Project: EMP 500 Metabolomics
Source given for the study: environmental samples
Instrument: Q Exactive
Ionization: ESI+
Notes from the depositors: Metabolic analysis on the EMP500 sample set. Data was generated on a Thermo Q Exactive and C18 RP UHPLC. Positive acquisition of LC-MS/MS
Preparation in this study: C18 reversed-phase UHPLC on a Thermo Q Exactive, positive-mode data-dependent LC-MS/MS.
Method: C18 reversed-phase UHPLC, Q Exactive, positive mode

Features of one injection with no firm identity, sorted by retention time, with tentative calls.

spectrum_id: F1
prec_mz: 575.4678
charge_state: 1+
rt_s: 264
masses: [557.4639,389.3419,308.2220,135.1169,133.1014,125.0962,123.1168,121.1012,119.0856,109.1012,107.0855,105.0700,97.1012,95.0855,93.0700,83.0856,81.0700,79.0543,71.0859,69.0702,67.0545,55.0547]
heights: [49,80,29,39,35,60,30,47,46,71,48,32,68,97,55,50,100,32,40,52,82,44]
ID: Tentative composition C36H63O5+.
Annotated peaks: 55.0547 C4H7+; 67.0545 C5H7+; 69.0702 C5H9+; 71.0859 C5H11+; 79.0543 C6H7+; 81.0700 C6H9+; 83.0856 C6H11+; 93.0700 C7H9+; 95.0855 C7H11+; 97.1012 C7H13+; 105.0700 C8H9+; 107.0855 C8H11+; 109.1012 C8H13+; 119.0856 C9H11+; 123.1168 C9H15+; 125.0962 C8H13O+; 133.1014 C10H13+; 135.1169 C10H15+; 389.3419 C26H45O2+ (loss of C10H18O3)

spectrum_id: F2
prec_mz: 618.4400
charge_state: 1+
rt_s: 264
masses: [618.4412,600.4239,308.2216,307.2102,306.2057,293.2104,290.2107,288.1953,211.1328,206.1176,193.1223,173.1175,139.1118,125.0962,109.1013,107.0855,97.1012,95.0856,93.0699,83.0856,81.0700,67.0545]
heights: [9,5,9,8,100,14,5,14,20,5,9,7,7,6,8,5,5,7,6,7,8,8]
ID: Small ions: 173.1175 C9H17O3+, 125.0962 C8H13O+, 109.1013 C8H13+, 97.1012 C7H13+, 95.0856 C7H11+, 93.0699 C7H9+, 83.0856 C6H11+, 81.0700 C6H9+, 67.0545 C5H7+. No formula scored well. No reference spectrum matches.

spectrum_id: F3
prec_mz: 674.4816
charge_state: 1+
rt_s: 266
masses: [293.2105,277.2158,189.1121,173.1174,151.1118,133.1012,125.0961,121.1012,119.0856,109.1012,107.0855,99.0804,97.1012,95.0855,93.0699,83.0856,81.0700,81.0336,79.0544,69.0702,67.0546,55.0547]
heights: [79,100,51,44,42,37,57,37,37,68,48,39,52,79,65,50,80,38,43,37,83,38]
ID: Formula candidates: C36H68NO10+ (100% of fragment height). If right, neutral C36H64O10, [M+NH4]+. Under C36H68NO10+: assigned ions: 293.2105 C18H29O3+, 277.2158 C18H29O2+, 189.1121 C9H17O4+, 173.1174 C9H17O3+, 151.1118 C10H15O+, 133.1012 C10H13+, 125.0961 C8H13O+, 119.0856 C9H11+, 109.1012 C8H13+, 107.0855 C8H11+, 99.0804 C6H11O+, 97.1012 C7H13+, 95.0855 C7H11+, 93.0699 C7H9+, 83.0856 C6H11+, 81.0700 C6H9+, 81.0336 C5H5O+, 79.0544 C6H7+, 69.0702 C5H9+, 67.0546 C5H7+, 55.0547 C4H7+. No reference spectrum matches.

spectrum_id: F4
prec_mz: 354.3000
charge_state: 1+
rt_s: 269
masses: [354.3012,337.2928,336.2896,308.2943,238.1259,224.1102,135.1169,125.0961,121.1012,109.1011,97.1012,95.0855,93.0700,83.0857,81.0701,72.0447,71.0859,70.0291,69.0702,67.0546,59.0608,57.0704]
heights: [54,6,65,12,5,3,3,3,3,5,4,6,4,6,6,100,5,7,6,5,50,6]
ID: Likely formula C21H39NO3 ([M+H]+, ion C21H40NO3+).
Annotated peaks: 57.0704 C4H9+; 67.0546 C5H7+; 69.0702 C5H9+; 70.0291 C3H4NO+; 71.0859 C5H11+; 72.0447 C3H6NO+; 81.0701 C6H9+; 83.0857 C6H11+; 95.0855 C7H11+; 97.1012 C7H13+; 109.1011 C8H13+; 308.2943 C20H38NO+ (loss of CH2O2); 336.2896 C21H38NO2+ (loss of H2O); 354.3012 precursor

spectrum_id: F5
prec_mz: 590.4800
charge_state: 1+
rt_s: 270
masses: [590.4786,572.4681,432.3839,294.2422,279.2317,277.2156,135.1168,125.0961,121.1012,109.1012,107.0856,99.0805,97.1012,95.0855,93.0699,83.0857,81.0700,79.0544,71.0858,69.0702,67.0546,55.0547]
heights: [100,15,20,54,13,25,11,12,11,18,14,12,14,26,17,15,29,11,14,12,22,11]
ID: Mass differences fit H2O to 572.4681. Formula candidates: C36H64NO5+ (100% of fragment height); C33H68NO5S+ (95% of fragment height). If right, neutral C36H63NO5, [M+H]+. Under C36H64NO5+: main product ions: 572.4681 C36H62NO4+, 432.3839 C28H50NO2+, 294.2422 C18H32NO2+, 279.2317 C18H31O2+, 277.2156 C18H29O2+, 135.1168 C10H15+, 125.0961 C8H13O+, 109.1012 C8H13+, 107.0856 C8H11+, 99.0805 C6H11O+, 97.1012 C7H13+, 95.0855 C7H11+, 93.0699 C7H9+, 83.0857 C6H11+, 81.0700 C6H9+, 79.0544 C6H7+, 71.0858 C5H11+, 69.0702 C5H9+, 67.0546 C5H7+, 55.0547 C4H7+. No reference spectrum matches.

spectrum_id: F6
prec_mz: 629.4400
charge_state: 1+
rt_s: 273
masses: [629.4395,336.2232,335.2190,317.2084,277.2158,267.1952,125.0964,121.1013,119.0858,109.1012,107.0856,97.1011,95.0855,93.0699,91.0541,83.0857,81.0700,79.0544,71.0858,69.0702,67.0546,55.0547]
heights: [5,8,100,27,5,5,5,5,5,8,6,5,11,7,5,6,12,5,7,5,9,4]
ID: Likely formula C36H62O7 ([M+Na]+, ion C36H62NaO7+).
Annotated peaks: 55.0547 C4H7+; 67.0546 C5H7+; 69.0702 C5H9+; 71.0858 C5H11+; 79.0544 C6H7+; 81.0700 C6H9+; 83.0857 C6H11+; 91.0541 C7H7+; 93.0699 C7H9+; 95.0855 C7H11+; 97.1011 C7H13+; 107.0856 C8H11+; 109.1012 C8H13+; 119.0858 C9H11+; 125.0964 C8H13O+; 267.1952 C16H27O3+; 277.2158 C18H29O2+; 317.2084 C18H30NaO3+; 335.2190 C18H32NaO4+; 629.4395 precursor

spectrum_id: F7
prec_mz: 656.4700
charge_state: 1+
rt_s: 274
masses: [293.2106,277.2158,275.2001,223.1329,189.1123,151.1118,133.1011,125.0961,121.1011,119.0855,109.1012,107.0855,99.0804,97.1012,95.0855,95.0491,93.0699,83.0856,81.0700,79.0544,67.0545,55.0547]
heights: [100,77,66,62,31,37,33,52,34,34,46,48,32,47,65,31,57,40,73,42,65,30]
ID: Tentative composition C36H66NO9+.
Annotated peaks: 55.0547 C4H7+; 67.0545 C5H7+; 79.0544 C6H7+; 81.0700 C6H9+; 83.0856 C6H11+; 93.0699 C7H9+; 95.0491 C6H7O+; 95.0855 C7H11+; 97.1012 C7H13+; 99.0804 C6H11O+; 107.0855 C8H11+; 109.1012 C8H13+; 119.0855 C9H11+; 125.0961 C8H13O+; 133.1011 C10H13+; 151.1118 C10H15O+; 189.1123 C9H17O4+; 223.1329 C13H19O3+; 275.2001 C18H27O2+; 277.2158 C18H29O2+; 293.2106 C18H29O3+

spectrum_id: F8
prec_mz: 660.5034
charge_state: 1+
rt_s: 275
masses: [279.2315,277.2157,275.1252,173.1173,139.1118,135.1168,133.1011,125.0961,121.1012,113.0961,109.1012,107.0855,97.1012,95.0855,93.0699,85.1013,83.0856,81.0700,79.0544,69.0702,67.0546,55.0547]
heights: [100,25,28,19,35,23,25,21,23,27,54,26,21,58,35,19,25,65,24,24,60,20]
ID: Formula candidates: C36H70NO9+ (95% of fragment height). Under C36H70NO9+: fragment formulas: 279.2315 C18H31O2+, 277.2157 C18H29O2+, 173.1173 C9H17O3+, 139.1118 C9H15O+, 135.1168 C10H15+, 133.1011 C10H13+, 125.0961 C8H13O+, 113.0961 C7H13O+, 109.1012 C8H13+, 107.0855 C8H11+, 97.1012 C7H13+, 95.0855 C7H11+, 93.0699 C7H9+, 85.1013 C6H13+, 83.0856 C6H11+, 81.0700 C6H9+, 79.0544 C6H7+, 69.0702 C5H9+, 67.0546 C5H7+, 55.0547 C4H7+. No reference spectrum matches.

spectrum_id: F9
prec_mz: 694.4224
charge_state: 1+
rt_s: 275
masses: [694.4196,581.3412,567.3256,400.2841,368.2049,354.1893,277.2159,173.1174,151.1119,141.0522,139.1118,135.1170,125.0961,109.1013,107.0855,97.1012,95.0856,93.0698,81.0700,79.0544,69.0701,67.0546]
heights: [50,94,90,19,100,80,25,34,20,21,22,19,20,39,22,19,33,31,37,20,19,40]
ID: Tentative composition C34H61N3NaO10+. Another ion of the same compound would help confirm this.
Annotated peaks: 67.0546 C5H7+; 69.0701 C5H9+; 79.0544 C6H7+; 81.0700 C6H9+; 93.0698 C7H9+; 95.0856 C7H11+; 97.1012 C7H13+; 107.0855 C8H11+; 109.1013 C8H13+; 125.0961 C8H13O+; 135.1170 C10H15+; 139.1118 C9H15O+; 141.0522 C5H10NaO3+; 151.1119 C10H15O+; 173.1174 C9H17O3+; 277.2159 C18H29O2+; 694.4196 precursor

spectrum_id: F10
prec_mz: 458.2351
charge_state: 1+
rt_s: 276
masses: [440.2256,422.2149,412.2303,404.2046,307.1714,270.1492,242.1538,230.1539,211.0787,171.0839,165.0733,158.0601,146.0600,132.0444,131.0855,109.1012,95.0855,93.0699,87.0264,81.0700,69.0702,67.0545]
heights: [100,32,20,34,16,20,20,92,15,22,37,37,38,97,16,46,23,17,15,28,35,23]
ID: Tentative composition C26H36NO4S+.
Annotated peaks: 67.0545 C5H7+; 69.0702 C5H9+; 81.0700 C6H9+; 87.0264 C4H7S+; 93.0699 C7H9+; 95.0855 C7H11+; 109.1012 C8H13+; 131.0855 C10H11+; 132.0444 C8H6NO+; 146.0600 C9H8NO+; 158.0601 C10H8NO+; 165.0733 C10H13S+; 171.0839 C9H15OS+; 211.0787 C11H15O2S+; 230.1539 C15H20NO+; 242.1538 C16H20NO+; 270.1492 C17H20NO2+ (loss of C9H16O2S); 307.1714 C18H27O2S+ (loss of C8H9NO2); 404.2046 C26H30NOS+ (loss of 3 H2O); 412.2303 C25H34NO2S+ (loss of CH2O2); 422.2149 C26H32NO2S+ (loss of 2 H2O); 440.2256 C26H34NO3S+ (loss of H2O)

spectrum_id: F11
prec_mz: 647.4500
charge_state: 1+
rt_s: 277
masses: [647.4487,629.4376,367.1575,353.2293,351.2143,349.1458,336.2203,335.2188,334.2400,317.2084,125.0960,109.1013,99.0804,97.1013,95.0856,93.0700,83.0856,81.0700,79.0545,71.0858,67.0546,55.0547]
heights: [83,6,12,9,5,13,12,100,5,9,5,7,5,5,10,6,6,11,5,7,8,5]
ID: Small ions: 109.1013 C8H13+, 97.1013 C7H13+, 95.0856 C7H11+, 93.0700 C7H9+, 83.0856 C6H11+, 81.0700 C6H9+, 79.0545 C6H7+, 71.0858 C5H11+, 67.0546 C5H7+. No formula scored well. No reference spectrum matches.

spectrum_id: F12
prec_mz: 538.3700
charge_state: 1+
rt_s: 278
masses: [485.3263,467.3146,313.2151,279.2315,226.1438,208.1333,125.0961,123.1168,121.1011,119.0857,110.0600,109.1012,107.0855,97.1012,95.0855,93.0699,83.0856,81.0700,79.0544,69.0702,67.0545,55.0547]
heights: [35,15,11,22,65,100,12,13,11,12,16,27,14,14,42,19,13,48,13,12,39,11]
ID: Small ions: 123.1168 C9H15+, 119.0857 C9H11+, 109.1012 C8H13+, 107.0855 C8H11+, 97.1012 C7H13+, 95.0855 C7H11+, 93.0699 C7H9+, 83.0856 C6H11+, 81.0700 C6H9+, 79.0544 C6H7+, 69.0702 C5H9+, 67.0545 C5H7+, 55.0547 C4H7+. No formula scored well. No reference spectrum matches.

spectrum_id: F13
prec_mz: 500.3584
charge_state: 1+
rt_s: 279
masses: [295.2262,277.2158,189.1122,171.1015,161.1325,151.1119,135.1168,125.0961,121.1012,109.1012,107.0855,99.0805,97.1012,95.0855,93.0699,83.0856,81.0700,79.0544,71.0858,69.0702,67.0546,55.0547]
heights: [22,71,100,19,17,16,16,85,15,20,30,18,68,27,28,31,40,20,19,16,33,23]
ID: Likely formula C27H46O7 ([M+NH4]+, ion C27H50NO7+).
Annotated peaks: 55.0547 C4H7+; 67.0546 C5H7+; 69.0702 C5H9+; 71.0858 C5H11+; 79.0544 C6H7+; 81.0700 C6H9+; 83.0856 C6H11+; 93.0699 C7H9+; 95.0855 C7H11+; 97.1012 C7H13+; 99.0805 C6H11O+; 107.0855 C8H11+; 109.1012 C8H13+; 125.0961 C8H13O+; 135.1168 C10H15+; 151.1119 C10H15O+; 161.1325 C12H17+; 171.1015 C9H15O3+; 189.1122 C9H17O4+; 277.2158 C18H29O2+; 295.2262 C18H31O3+

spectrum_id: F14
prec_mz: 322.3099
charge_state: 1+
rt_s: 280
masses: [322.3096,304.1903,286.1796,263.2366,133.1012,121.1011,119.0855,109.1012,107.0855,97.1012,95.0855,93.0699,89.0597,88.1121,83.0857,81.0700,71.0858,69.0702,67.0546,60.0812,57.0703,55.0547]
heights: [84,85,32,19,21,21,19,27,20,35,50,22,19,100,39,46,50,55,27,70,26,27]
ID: Likely formula C21H39NO ([M+H]+, ion C21H40NO+).
Ranked candidates for C21H39NO [M+H]+: N-propan-2-yloctadeca-9,12-dienamide, CCCCCC=CCC=CCCCCCCCC(=O)NC(C)C: 10%; CCCCCC=CCC=CCCCCCC(=O)NCCCCC (in silico): 5%; N-propyloctadeca-9,12-dienamide, CCCCCC=CCC=CCCCCCCCC(=O)NCCC: 4%; something else: 81%
Annotated peaks: 55.0547 C4H7+; 57.0703 C4H9+; 60.0812 C3H10N+; 67.0546 C5H7+; 69.0702 C5H9+; 71.0858 C5H11+; 81.0700 C6H9+; 83.0857 C6H11+; 88.1121 C5H14N+; 93.0699 C7H9+; 95.0855 C7H11+; 97.1012 C7H13+; 107.0855 C8H11+; 109.1012 C8H13+; 119.0855 C9H11+; 133.1012 C10H13+ (loss of C11H27NO); 263.2366 C18H31O+ (loss of C3H9N); 322.3096 precursor

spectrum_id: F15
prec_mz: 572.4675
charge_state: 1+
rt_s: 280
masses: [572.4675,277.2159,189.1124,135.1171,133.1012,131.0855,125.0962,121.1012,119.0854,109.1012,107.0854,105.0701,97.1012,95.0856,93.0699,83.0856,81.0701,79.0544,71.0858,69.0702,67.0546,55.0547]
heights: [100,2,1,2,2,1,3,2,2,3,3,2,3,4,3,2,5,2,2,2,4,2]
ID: Formula candidates: C36H62NO4+ (100% of fragment height). Under C36H62NO4+: peaks explained: 277.2159 C18H29O2+, 189.1124 C9H17O4+, 135.1171 C10H15+, 133.1012 C10H13+, 131.0855 C10H11+, 125.0962 C8H13O+, 119.0854 C9H11+, 109.1012 C8H13+, 107.0854 C8H11+, 105.0701 C8H9+, 97.1012 C7H13+, 95.0856 C7H11+, 93.0699 C7H9+, 83.0856 C6H11+, 81.0701 C6H9+, 79.0544 C6H7+, 71.0858 C5H11+, 69.0702 C5H9+, 67.0546 C5H7+, 55.0547 C4H7+. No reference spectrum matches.

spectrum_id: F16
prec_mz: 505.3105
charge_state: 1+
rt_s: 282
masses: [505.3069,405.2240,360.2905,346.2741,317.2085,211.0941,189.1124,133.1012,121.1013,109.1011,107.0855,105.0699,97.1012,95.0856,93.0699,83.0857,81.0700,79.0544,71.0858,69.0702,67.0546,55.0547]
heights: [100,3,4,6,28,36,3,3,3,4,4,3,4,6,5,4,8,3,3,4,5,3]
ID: Small ions: 133.1012 C10H13+, 109.1011 C8H13+, 107.0855 C8H11+, 105.0699 C8H9+, 97.1012 C7H13+, 95.0856 C7H11+, 93.0699 C7H9+, 83.0857 C6H11+, 81.0700 C6H9+, 79.0544 C6H7+, 71.0858 C5H11+, 69.0702 C5H9+, 67.0546 C5H7+, 55.0547 C4H7+. No formula scored well. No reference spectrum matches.

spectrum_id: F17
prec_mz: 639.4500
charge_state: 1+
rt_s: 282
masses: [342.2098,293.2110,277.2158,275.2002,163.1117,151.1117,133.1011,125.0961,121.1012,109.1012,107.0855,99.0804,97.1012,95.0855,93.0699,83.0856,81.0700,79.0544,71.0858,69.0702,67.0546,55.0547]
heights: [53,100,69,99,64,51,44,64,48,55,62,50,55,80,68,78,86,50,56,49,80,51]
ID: Small ions: 133.1011 C10H13+, 109.1012 C8H13+, 107.0855 C8H11+, 97.1012 C7H13+, 95.0855 C7H11+, 93.0699 C7H9+, 83.0856 C6H11+, 81.0700 C6H9+, 79.0544 C6H7+, 71.0858 C5H11+, 69.0702 C5H9+, 67.0546 C5H7+, 55.0547 C4H7+. No formula scored well. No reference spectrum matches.

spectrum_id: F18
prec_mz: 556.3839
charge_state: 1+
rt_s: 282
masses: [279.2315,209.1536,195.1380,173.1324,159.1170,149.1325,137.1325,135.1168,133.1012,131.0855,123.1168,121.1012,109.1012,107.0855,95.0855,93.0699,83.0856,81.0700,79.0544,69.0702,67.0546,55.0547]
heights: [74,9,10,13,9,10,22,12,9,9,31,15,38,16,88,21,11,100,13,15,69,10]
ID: Tentative composition C30H54NO8+.
Annotated peaks: 55.0547 C4H7+; 67.0546 C5H7+; 69.0702 C5H9+; 79.0544 C6H7+; 81.0700 C6H9+; 83.0856 C6H11+; 93.0699 C7H9+; 95.0855 C7H11+; 107.0855 C8H11+; 109.1012 C8H13+; 123.1168 C9H15+; 131.0855 C10H11+; 133.1012 C10H13+; 135.1168 C10H15+; 137.1325 C10H17+; 149.1325 C11H17+; 159.1170 C12H15+; 173.1324 C13H17+; 195.1380 C12H19O2+; 209.1536 C13H21O2+; 279.2315 C18H31O2+

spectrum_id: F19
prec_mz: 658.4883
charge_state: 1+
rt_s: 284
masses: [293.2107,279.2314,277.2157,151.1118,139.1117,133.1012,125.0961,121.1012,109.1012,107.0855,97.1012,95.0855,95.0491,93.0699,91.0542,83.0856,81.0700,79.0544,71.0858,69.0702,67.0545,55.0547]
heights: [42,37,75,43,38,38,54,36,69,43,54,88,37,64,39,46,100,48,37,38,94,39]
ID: Likely formula C36H64O9 ([M+NH4]+, ion C36H68NO9+). Another ion of the same compound would help confirm this.
Annotated peaks: 55.0547 C4H7+; 67.0545 C5H7+; 69.0702 C5H9+; 71.0858 C5H11+; 79.0544 C6H7+; 81.0700 C6H9+; 83.0856 C6H11+; 91.0542 C7H7+; 93.0699 C7H9+; 95.0491 C6H7O+; 95.0855 C7H11+; 97.1012 C7H13+; 107.0855 C8H11+; 109.1012 C8H13+; 125.0961 C8H13O+; 133.1012 C10H13+; 139.1117 C9H15O+; 151.1118 C10H15O+; 277.2157 C18H29O2+; 279.2314 C18H31O2+; 293.2107 C18H29O3+

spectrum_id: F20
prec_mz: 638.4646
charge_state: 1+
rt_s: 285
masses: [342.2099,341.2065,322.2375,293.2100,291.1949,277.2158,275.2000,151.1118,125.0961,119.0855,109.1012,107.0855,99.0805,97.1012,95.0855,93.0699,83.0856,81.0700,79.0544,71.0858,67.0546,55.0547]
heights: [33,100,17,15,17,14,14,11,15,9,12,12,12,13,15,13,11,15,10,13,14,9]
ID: Small ions: 119.0855 C9H11+, 109.1012 C8H13+, 107.0855 C8H11+, 97.1012 C7H13+, 95.0855 C7H11+, 93.0699 C7H9+, 83.0856 C6H11+, 81.0700 C6H9+, 79.0544 C6H7+, 71.0858 C5H11+, 67.0546 C5H7+, 55.0547 C4H7+. No formula scored well. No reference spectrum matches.

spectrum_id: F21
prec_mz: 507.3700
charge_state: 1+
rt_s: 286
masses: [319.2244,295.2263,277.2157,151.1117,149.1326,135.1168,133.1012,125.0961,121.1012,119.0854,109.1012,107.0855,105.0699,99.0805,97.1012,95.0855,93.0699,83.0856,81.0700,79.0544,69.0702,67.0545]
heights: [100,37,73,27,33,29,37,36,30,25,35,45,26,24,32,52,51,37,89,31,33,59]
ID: The ion is C30H51O6+.
Annotated peaks: 67.0545 C5H7+; 69.0702 C5H9+; 79.0544 C6H7+; 81.0700 C6H9+; 83.0856 C6H11+; 93.0699 C7H9+; 95.0855 C7H11+; 97.1012 C7H13+; 99.0805 C6H11O+; 105.0699 C8H9+; 107.0855 C8H11+; 109.1012 C8H13+; 119.0854 C9H11+; 125.0961 C8H13O+; 133.1012 C10H13+; 135.1168 C10H15+; 149.1326 C11H17+; 151.1117 C10H15O+; 277.2157 C18H29O2+; 295.2263 C18H31O3+

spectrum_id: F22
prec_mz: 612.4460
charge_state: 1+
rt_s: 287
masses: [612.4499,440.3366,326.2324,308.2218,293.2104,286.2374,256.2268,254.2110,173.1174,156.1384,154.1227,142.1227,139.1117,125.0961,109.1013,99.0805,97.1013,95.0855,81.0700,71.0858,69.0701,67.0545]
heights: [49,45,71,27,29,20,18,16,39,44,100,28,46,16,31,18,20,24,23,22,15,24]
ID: Tentative composition C34H62NO8+.
Annotated peaks: 67.0545 C5H7+; 69.0701 C5H9+; 71.0858 C5H11+; 81.0700 C6H9+; 95.0855 C7H11+; 97.1013 C7H13+; 99.0805 C6H11O+; 109.1013 C8H13+; 125.0961 C8H13O+; 139.1117 C9H15O+; 142.1227 C8H16NO+; 154.1227 C9H16NO+; 156.1384 C9H18NO+; 173.1174 C9H17O3+; 254.2110 C15H28NO2+; 256.2268 C15H30NO2+; 286.2374 C16H32NO3+; 293.2104 C18H29O3+; 308.2218 C18H30NO3+; 326.2324 C18H32NO4+; 440.3366 C25H46NO5+ (loss of C9H16O3); 612.4499 precursor
